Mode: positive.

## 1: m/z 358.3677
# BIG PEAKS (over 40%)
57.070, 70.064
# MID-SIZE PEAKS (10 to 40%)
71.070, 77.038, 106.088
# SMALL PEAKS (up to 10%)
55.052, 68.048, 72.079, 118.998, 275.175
Ion C22H48NO2+, likely [M+H]+ of C22H47NO2; structure open. This scan alone may not settle the call. Eluted at 2.8 min.
Annotated peaks: 57.070 = C4H9+; 68.048 = C4H6N+; 70.064 = C4H8N+
Candidates for C22H47NO2 [M+H]+, with the chance of each: Stearyldiethanolamine, CCCCCCCCCCCCCCCCCCN(CCO)CCO: 0.17; CC(CCOCCNCCOCCC(C)CC(C)(C)C)CC(C)(C)C: 0.03; something else: 0.80

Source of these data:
Organism or sample type: Antarctic bacteria
Mass spectrometer: Agilent QTOF
Study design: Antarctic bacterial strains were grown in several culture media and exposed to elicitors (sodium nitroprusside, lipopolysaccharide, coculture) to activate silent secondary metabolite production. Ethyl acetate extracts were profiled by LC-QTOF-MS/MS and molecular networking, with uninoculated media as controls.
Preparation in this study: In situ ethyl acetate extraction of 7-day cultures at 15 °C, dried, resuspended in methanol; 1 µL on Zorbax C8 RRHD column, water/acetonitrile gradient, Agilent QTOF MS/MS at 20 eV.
Medium: IMA
Project: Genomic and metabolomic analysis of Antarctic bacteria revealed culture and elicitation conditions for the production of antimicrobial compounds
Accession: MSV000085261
